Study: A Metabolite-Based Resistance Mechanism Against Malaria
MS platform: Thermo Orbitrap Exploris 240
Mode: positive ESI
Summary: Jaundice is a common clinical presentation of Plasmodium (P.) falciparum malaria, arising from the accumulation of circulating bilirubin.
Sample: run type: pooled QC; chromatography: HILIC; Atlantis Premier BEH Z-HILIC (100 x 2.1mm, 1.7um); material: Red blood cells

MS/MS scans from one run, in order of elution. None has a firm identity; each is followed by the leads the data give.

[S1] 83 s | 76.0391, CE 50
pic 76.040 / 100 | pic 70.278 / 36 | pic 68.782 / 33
Tentative composition C2H6NO2+. A better scan would help confirm this.

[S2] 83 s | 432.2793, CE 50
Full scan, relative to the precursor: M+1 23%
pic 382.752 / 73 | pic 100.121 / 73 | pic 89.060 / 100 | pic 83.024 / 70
Tentative composition C18H42NO10+. A better scan would help confirm this. Some main peaks are unassigned, so the spectrum may be mixed.

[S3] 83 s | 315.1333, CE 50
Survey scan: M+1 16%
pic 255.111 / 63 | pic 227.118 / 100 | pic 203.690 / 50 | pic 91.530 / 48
Tentative composition C17H19N2O4+.

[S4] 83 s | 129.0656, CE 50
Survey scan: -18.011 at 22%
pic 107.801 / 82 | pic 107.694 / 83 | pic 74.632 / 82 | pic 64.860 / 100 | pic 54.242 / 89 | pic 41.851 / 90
Ion formula C5H9N2O2+; adduct and structure open. A better scan would help confirm this. Some main peaks are unassigned, so the spectrum may be mixed.

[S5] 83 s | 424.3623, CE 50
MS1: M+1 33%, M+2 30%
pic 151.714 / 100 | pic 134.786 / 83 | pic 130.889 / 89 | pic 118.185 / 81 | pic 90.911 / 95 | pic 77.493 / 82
Tentative composition C22H50NO6+. A better scan would help confirm this. Some main peaks are unassigned, so the spectrum may be mixed.

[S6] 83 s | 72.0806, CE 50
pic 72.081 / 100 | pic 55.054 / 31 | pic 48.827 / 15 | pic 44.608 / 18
Ion formula C4H10N+; adduct and structure open. A better scan would help confirm this.

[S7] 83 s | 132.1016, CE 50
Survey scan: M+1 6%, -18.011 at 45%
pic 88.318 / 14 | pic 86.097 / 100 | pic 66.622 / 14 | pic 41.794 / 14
Ion C6H14NO2+, likely [M+H]+ of C6H13NO2; structure open. A better scan would help confirm this.
Peak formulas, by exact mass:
  86.097 = C5H12N+ (CH2O2 lost)
Possible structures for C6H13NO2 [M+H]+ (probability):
  Isoleucine, CCC(C)C(N)C(=O)O: 0.33
  Leucine, CC(C)CC(N)C(=O)O: 0.05
  other: 0.62

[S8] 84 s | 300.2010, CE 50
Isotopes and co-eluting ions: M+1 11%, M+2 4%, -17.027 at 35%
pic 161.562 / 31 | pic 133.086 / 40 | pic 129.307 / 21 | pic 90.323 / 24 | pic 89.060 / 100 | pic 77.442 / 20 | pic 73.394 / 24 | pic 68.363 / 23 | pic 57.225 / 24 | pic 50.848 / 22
[M+NH4]+ of C12H26O7: Hexaethylene glycol, OCCOCCOCCOCCOCCOCCO. Some main peaks are unassigned, so the spectrum may be mixed.

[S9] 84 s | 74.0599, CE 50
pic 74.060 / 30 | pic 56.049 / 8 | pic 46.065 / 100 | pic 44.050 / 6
Ion C3H8NO+, likely [M+H]+ of C3H7NO; structure open. The spectrum may be mixed.
Peak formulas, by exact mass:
  44.050 = C2H6N+ (CH2O lost)
  46.065 = C2H8N+ (CO lost)
  56.049 = C3H6N+ (H2O lost)
  74.060 = precursor
Possible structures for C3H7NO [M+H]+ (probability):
  Dimethylformamide, CN(C)C=O: 0.41
  N-Methylacetamide, CNC(C)=O: 0.03
  other: 0.56

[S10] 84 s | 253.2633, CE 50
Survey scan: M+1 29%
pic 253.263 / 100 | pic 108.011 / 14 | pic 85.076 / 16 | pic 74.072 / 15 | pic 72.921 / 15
Tentative composition C16H33N2+. A better scan would help confirm this.

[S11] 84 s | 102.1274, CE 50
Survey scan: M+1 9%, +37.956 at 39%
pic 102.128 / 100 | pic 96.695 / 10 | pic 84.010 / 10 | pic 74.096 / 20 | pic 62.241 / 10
Ion formula C6H16N+; adduct and structure open. A better scan would help confirm this.

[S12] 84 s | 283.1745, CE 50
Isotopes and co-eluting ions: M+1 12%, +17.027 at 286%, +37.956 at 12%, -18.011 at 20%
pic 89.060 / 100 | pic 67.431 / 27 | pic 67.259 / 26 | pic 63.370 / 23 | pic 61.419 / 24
Ion formula C12H27O7+; adduct and structure open. A better scan would help confirm this. Some main peaks are unassigned, so the spectrum may be mixed.

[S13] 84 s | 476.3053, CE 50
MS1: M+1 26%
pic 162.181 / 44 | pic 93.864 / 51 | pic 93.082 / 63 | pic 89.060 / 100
Ion formula C20H46NO11+; adduct and structure open. A better scan would help confirm this. Some main peaks are unassigned, so the spectrum may be mixed.

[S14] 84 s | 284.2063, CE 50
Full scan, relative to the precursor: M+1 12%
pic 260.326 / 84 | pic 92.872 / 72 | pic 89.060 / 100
Ion formula C12H30NO6+; adduct and structure open. A better scan would help confirm this.

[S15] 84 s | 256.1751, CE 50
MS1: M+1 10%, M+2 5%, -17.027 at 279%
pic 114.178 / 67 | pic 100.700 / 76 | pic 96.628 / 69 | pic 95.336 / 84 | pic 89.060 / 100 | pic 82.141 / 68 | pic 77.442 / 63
Ion formula C10H26NO6+; adduct and structure open. Another ion of the same compound would help confirm this. Some main peaks are unassigned, so the spectrum may be mixed.
